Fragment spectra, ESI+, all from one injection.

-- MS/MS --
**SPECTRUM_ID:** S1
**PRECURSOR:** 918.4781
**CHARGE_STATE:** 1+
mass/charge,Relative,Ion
756.348,13,C28H52N8O16+•
643.255,57,C26H39N6O13+
572.219,54,
501.182,29,
473.185,9,
388.098,20,
273.071,15,C10H13N2O7+
231.060,27,C8H11N2O6+
203.066,8,C7H11N2O5+
185.055,6,C7H9N2O4+
158.045,37,C6H8NO4+
150.019,6,C7H4NO3+
130.050,22,C5H8NO3+
88.039,73,C3H6NO2+
86.096,100,C5H12N+
70.065,7,C4H8N+
70.028,6,C3H4NO+
69.070,6,C5H9+
ID: Best ion formula, uncertain: C39H68N9O16+. (p = 0.59). Observed at 292 s.

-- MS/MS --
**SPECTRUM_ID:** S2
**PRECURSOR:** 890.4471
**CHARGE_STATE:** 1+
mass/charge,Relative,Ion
756.334,7,C27H50N9O16+ (loss of C10H14)
643.255,48,C26H39N6O13+
572.219,42,
501.183,20,
473.184,8,
388.097,20,
273.071,15,C10H13N2O7+
231.061,21,C8H11N2O6+
203.066,14,C7H11N2O5+
201.124,5,C9H17N2O3+
185.056,7,
158.045,37,C6H8NO4+
130.050,24,C5H8NO3+
88.039,79,C3H6NO2+
86.096,100,C5H12N+
70.065,10,C4H8N+
70.029,5,C3H4NO+
69.070,8,C5H9+
ID: Best ion formula, uncertain: C37H64N9O16+. (p = 0.69). Observed at 293 s.

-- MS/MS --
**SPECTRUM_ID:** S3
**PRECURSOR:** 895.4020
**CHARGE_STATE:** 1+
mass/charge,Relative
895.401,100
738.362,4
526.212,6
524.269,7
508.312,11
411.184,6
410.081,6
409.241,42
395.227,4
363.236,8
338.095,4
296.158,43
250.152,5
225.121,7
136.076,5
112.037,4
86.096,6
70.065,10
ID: Fragments with one fitting formula: 136.076 C8H10NO+, 86.096 C5H12N+, 70.065 C4H8N+. Often a marker: 70.065 (proline immonium); isomers are possible. Observed at 293 s.

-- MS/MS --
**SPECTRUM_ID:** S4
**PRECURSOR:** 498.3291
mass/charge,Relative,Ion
453.270,6,C22H37N4O6+ (loss of C2H7N)
356.773,2,
229.155,65,C11H21N2O3+
180.847,2,
140.143,19,C9H18N+
91.061,4,
86.096,8,C5H12N+
84.045,5,C4H6NO+
70.065,100,C4H8N+
59.069,3,
58.065,56,C3H8N+
55.054,2,
ID: C24H44N5O6+; most likely C24H43N5O6 as [M+H]+. No structure assigned. Class: Polypeptides. This scan alone may not settle the call. (p = 0.86). Observed at 294 s.

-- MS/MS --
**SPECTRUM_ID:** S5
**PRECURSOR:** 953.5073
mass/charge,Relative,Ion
953.506,100,C44H70N10NaO12+ precursor
840.422,5,
727.341,10,
697.330,5,
681.336,7,
651.328,3,
640.309,8,
610.293,3,
594.301,7,
355.158,3,
129.103,3,C6H13N2O+
126.055,4,C6H8NO2+
120.081,4,C8H10N+
98.060,4,C5H8NO+
91.060,3,
86.097,5,C5H12N+
84.044,3,C4H6NO+
70.065,43,C4H8N+
ID: C44H70N10NaO12+; most likely C44H70N10O12 as [M+Na]+. No structure assigned. Another ion of the same compound would help confirm this. (p = 0.73). Observed at 295 s.

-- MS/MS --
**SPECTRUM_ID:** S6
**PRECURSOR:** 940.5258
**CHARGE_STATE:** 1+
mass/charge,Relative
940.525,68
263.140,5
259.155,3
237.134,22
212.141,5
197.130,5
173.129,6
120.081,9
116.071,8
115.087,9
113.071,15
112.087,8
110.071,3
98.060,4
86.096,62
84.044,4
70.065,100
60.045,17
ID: Fragments with one fitting formula: 173.129 C8H17N2O2+, 120.081 C8H10N+, 116.071 C5H10NO2+, 115.087 C5H11N2O+, 113.071 C5H9N2O+, 112.087 C5H10N3+, 86.096 C5H12N+, 70.065 C4H8N+, 60.045 C2H6NO+. Often a marker: 86.096 (leucine or isoleucine immonium), 70.065 (proline immonium); isomers are possible. Observed at 295 s.

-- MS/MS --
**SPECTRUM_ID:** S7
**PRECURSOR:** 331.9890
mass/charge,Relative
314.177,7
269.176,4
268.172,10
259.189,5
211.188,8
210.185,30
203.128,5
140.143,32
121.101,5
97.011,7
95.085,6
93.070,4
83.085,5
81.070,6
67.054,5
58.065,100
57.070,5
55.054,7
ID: Fragments with one fitting formula: 95.085 C7H11+, 81.070 C6H9+, 58.065 C3H8N+, 55.054 C4H7+. Observed at 295 s.

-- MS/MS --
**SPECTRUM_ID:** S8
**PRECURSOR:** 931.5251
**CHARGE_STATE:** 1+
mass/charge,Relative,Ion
782.417,4,C38H56N9O9+ (loss of C6H15NO3)
669.335,4,
559.344,3,
486.271,4,
373.186,8,
272.175,5,C16H22N3O+
255.148,3,
187.107,3,
187.086,6,C11H11N2O+
171.113,3,
170.060,4,
159.092,100,C10H11N2+
144.081,5,C10H10N+
132.081,17,C9H10N+
130.065,8,C9H8N+
86.096,30,C5H12N+
72.081,9,C4H10N+
60.045,4,C2H6NO+
ID: C44H71N10O12+; most likely C44H70N10O12 as [M+H]+. No structure assigned. (p = 0.76). Observed at 295 s.
Ranked candidates for C44H70N10O12 [M+H]+: CC(C)CC(NC(=O)C(CC(C)C)NC(=O)C(CO)NC(=O)CNC(=O)CNC(=O)C(CC(C)C)NC(=O)C(Cc1c[nH]c2ccccc12)NC(=O)C(NC(=O)C(N)CO)C(C)C)C(=O)O 0.17; something else 0.83

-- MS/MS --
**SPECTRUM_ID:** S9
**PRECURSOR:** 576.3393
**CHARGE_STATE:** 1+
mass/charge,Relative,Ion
576.337,23,C29H46N5O7+ precursor
445.245,7,C23H33N4O5+ (loss of C6H13NO2)
429.271,5,C20H37N4O6+ (loss of C9H9NO)
427.233,9,C23H31N4O4+ (loss of C6H15NO3)
417.249,6,C22H33N4O4+ (loss of C7H13NO3)
332.160,9,C17H22N3O4+
314.149,7,C17H20N3O3+
245.128,12,C14H17N2O2+
217.133,11,C13H17N2O+
185.092,11,C8H13N2O3+
173.128,10,C8H17N2O2+
167.081,16,C8H11N2O2+
157.097,11,C7H13N2O2+
132.102,8,C6H14NO2+
120.081,47,C8H10N+
86.096,29,C5H12N+
72.081,8,C4H10N+
70.065,100,C4H8N+
ID: Tentatively CCC(C)C(NC(=O)C(CO)NC(=O)C1CCCN1C(=O)C(CC(C)C)NC(=O)C(N)Cc1ccccc1)C(=O)O or a related isomer (C29H45N5O7, [M+H]+). Class: Polypeptides. (p = 0.53). Observed at 295 s.

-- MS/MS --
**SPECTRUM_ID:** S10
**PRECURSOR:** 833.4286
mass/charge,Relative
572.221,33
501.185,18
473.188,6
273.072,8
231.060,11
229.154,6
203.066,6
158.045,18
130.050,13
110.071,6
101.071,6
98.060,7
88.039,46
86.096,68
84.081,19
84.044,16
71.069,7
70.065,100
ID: Fragments with one fitting formula: 158.045 C6H8NO4+, 130.050 C5H8NO3+, 110.071 C5H8N3+, 101.071 C4H9N2O+, 98.060 C5H8NO+, 88.039 C3H6NO2+, 86.096 C5H12N+, 84.081 C5H10N+, 84.044 C4H6NO+, 70.065 C4H8N+. Often a marker: 84.081 (lysine or pipecolate immonium), 84.044 (glutamate or glutamine fragment), 70.065 (proline immonium); isomers are possible. Observed at 296 s.

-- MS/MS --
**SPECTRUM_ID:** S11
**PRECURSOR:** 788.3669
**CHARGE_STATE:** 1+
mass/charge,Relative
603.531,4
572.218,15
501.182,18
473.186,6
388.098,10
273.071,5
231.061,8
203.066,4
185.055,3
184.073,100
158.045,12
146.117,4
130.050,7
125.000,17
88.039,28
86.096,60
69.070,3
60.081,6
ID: Fragments with one fitting formula: 158.045 C6H8NO4+, 130.050 C5H8NO3+, 88.039 C3H6NO2+, 86.096 C5H12N+, 60.081 C3H10N+. Observed at 297 s.

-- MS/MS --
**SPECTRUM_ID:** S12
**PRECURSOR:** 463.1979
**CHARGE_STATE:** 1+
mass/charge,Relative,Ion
437.403,6,
298.118,21,C16H16N3O3+ (loss of C9H11NO2)
280.106,14,C13H16N2O5+•
270.125,28,C15H16N3O2+ (loss of C10H11NO3)
248.817,6,
225.101,11,C14H13N2O+
207.189,5,
187.087,15,C11H11N2O+
170.060,10,C11H8NO+
169.075,8,C11H9N2+
166.086,65,C9H12NO2+
159.091,20,C10H11N2+
134.934,5,
132.080,24,C9H10N+
130.065,22,C9H8N+
120.081,100,C8H10N+
84.044,7,C4H6NO+
70.065,9,C4H8N+
ID: Tentatively O=C1CCC(C(=O)NC(Cc2c[nH]c3ccccc23)C(=O)NC(Cc2ccccc2)C(=O)O)N1 or a related isomer (C25H26N4O5, [M+H]+). Class: Carboxylic acids and derivatives. (p = 0.54). Observed at 298 s.
Ranked candidates for C25H26N4O5 [M+H]+: O=C1CCC(C(=O)NC(Cc2c[nH]c3ccccc23)C(=O)NC(Cc2ccccc2)C(=O)O)N1 0.54; something else 0.46

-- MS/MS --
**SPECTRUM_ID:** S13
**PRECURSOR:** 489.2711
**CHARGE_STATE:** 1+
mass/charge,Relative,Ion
372.191,4,C20H26N3O4+ (loss of C5H11NO2)
279.168,2,
265.154,12,C14H21N2O3+
229.155,2,
197.128,3,
120.081,100,C8H10N+
103.054,3,
86.096,17,C5H12N+
84.044,6,C4H6NO+
72.081,13,C4H10N+
70.065,10,C4H8N+
ID: C25H37N4O6+; most likely C25H36N4O6 as [M+H]+. No structure assigned. Class: Polypeptides. (p = 0.88). Observed at 300 s.
Ranked candidates for C25H36N4O6 [M+H]+: CCC(C)C(NC(=O)C1CCC(=O)N1)C(=O)NC(Cc1ccccc1)C(=O)NC(C(=O)O)C(C)C (in silico) 0.10; CC(C)CC(NC(=O)C1CCC(=O)N1)C(=O)NC(Cc1ccccc1)C(=O)NC(C(=O)O)C(C)C (in silico) 0.06; something else 0.84

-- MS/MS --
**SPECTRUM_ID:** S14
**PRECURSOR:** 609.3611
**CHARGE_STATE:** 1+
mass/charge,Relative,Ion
395.227,4,
367.235,3,
328.227,2,
215.139,97,C10H19N2O3+
169.133,4,C9H17N2O+
86.096,78,C5H12N+
70.065,100,C4H8N+
ID: C29H49N6O8+; most likely C29H48N6O8 as [M+H]+. No structure assigned. (p = 0.80). Observed at 302 s.

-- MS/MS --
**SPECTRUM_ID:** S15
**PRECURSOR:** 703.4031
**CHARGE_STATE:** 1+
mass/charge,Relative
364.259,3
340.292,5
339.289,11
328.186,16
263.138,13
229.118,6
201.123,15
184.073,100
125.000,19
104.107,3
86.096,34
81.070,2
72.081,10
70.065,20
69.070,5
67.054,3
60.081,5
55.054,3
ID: Fragments with one fitting formula: 86.096 C5H12N+, 72.081 C4H10N+, 70.065 C4H8N+, 60.081 C3H10N+. Often a marker: 70.065 (proline immonium); isomers are possible. Observed at 306 s.

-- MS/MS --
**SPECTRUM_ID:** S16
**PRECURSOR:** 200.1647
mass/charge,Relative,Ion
200.164,17,C11H22NO2+ precursor
183.137,17,C11H19O2+ (loss of NH3)
165.127,20,C11H17O+ (loss of H2O + NH3)
153.956,14,
147.117,23,C11H15+ (loss of 2 H2O + NH3)
146.961,25,
135.945,30,
128.950,62,
114.972,13,
95.085,100,C7H11+ (loss of C4H11NO2)
85.065,33,C5H9O+ (loss of C6H13NO)
81.070,88,C6H9+ (loss of C5H13NO2)
72.937,19,
71.049,13,C4H7O+ (loss of C7H15NO)
69.070,31,C5H9+ (loss of C6H13NO2)
67.054,42,C5H7+ (loss of C6H15NO2)
55.935,63,
55.054,14,C4H7+ (loss of C7H15NO2)
ID: Best ion formula, uncertain: C11H22NO2+. (p = 0.88). Observed at 310 s.

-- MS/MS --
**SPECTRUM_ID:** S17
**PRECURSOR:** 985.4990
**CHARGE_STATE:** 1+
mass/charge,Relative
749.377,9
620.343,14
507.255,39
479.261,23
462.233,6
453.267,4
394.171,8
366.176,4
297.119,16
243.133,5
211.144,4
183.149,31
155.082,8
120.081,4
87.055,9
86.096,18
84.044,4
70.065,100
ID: Fragments with one fitting formula: 155.082 C7H11N2O2+, 87.055 C3H7N2O+, 86.096 C5H12N+, 70.065 C4H8N+. Often a marker: 86.096 (leucine or isoleucine immonium), 70.065 (proline immonium); isomers are possible. Observed at 311 s.

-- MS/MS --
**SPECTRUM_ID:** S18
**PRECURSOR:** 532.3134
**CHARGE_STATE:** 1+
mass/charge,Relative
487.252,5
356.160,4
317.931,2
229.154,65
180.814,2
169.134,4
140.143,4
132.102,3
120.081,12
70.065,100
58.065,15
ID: Fragments with one fitting formula: 120.081 C8H10N+, 70.065 C4H8N+, 58.065 C3H8N+. Often a marker: 70.065 (proline immonium); isomers are possible. Observed at 312 s.

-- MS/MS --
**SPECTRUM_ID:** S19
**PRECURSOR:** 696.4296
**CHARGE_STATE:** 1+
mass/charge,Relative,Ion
626.140,3,
588.654,3,
468.281,18,C22H38N5O6+
355.197,84,
327.202,7,
314.256,3,
242.113,54,C10H16N3O4+
229.154,20,C11H21N2O3+
214.118,7,C9H16N3O3+
197.129,3,
131.081,14,C5H11N2O2+
114.055,53,C5H8NO2+
101.071,100,C4H9N2O+
86.096,19,C5H12N+
86.060,17,C4H8NO+
84.044,47,C4H6NO+
72.081,4,C4H10N+
70.065,46,C4H8N+
ID: Best ion formula, uncertain: C33H58N7O9+. (p = 0.69). Observed at 313 s.

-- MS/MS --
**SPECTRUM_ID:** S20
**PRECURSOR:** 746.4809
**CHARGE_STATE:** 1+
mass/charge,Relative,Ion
605.549,100,
510.364,8,C26H48N5O5+
397.280,20,
284.196,16,C14H26N3O3+
185.128,30,C9H17N2O2+
184.073,22,C9H12O4+•
157.133,20,C8H17N2O+
109.101,8,C8H13+
86.096,44,C5H12N+
85.101,8,C6H13+
83.085,8,C6H11+
81.070,14,C6H9+
72.081,27,C4H10N+
71.086,12,C5H11+
69.070,14,C5H9+
67.054,12,C5H7+
57.070,15,C4H9+
55.055,12,C4H7+
ID: C38H64N7O8+; most likely C38H63N7O8 as [M+H]+. No structure assigned. Class: Polypeptides. (p = 0.97). Observed at 314 s.

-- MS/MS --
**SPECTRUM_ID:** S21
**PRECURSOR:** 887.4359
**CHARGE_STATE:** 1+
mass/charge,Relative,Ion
643.257,34,
620.562,6,
572.220,53,
501.181,32,
388.100,28,
368.788,6,
273.071,15,
231.060,17,C8H11N2O6+
203.066,10,C7H11N2O5+
171.041,6,
158.044,37,C6H8NO4+
150.019,6,C7H4NO3+
130.050,28,C5H8NO3+
91.061,13,
88.039,90,C3H6NO2+
86.096,100,C5H12N+
70.065,10,C4H8N+
69.070,7,C5H9+
ID: C38H63N8O16+; most likely C38H62N8O16 as [M+H]+. No structure assigned. Class: Carboxylic acids and derivatives. (p = 0.83). Observed at 316 s.

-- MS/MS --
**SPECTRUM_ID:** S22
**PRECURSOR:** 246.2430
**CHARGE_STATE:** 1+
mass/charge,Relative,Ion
246.242,100,C14H32NO2+ precursor
216.177,7,
126.862,7,
107.855,6,
97.101,15,C7H13+ (loss of C7H19NO2)
83.085,15,C6H11+ (loss of C8H21NO2)
80.071,6,
74.955,6,
69.070,28,C5H9+ (loss of C9H23NO2)
66.943,5,
62.060,20,C2H8NO+ (loss of C12H24O)
58.065,20,C3H8N+ (loss of C11H24O2)
57.070,5,C4H9+ (loss of C10H23NO2)
55.054,15,C4H7+ (loss of C10H25NO2)
ID: C14H32NO2+; most likely C14H31NO2 as [M+H]+. No structure assigned. (p = 0.79). Observed at 320 s.
Ranked candidates for C14H31NO2 [M+H]+: 12-hydroxy-N,N-dimethyldodecan-1-amine oxide, C[N+](C)([O-])CCCCCCCCCCCCO 0.17; something else 0.83

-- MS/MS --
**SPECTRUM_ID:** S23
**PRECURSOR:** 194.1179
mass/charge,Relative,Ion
194.118,100,C11H16NO2+ precursor
170.973,11,
149.059,9,C9H9O2+ (loss of C2H7N)
135.044,91,C8H7O2+ (loss of C3H9N)
107.049,25,C7H7O+ (loss of C4H9NO)
84.985,6,
58.065,23,C3H8N+ (loss of C8H8O2)
ID: [M]+ of C11H16NO2; best candidate, uncertain: (4-carboxyphenyl)methyl-trimethylazanium, C[N+](C)(C)Cc1ccc(C(=O)O)cc1. (p = 0.56). Observed at 322 s.
Ranked candidates for C11H16NO2 [M]+: (4-carboxyphenyl)methyl-trimethylazanium, C[N+](C)(C)Cc1ccc(C(=O)O)cc1 0.56; (3-carboxyphenyl)methyl-trimethylazanium, C[N+](C)(C)Cc1cccc(C(=O)O)c1 0.06; something else 0.38

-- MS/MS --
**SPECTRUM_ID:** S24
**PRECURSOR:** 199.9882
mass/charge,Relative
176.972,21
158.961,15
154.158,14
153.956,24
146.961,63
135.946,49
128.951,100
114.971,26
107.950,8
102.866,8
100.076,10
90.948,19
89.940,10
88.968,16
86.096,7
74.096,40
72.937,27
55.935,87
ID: Likely inorganic or metal-containing ion. (p = 0.80). Observed at 323 s.

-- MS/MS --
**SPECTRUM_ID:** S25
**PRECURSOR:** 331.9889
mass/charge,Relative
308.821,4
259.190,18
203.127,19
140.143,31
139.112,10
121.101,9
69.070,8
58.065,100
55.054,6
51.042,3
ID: Fragments with one fitting formula: 121.101 C9H13+, 69.070 C5H9+, 58.065 C3H8N+, 55.054 C4H7+. Observed at 323 s.

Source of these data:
Organism or sample type: Homo sapiens
Acquired on: Q Exactive
Clinical group: cystic fibrosis
Treatment: before Trikafta
Data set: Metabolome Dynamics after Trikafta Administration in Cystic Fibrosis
Tags: Cystic fibrosis, TRIKAFTA
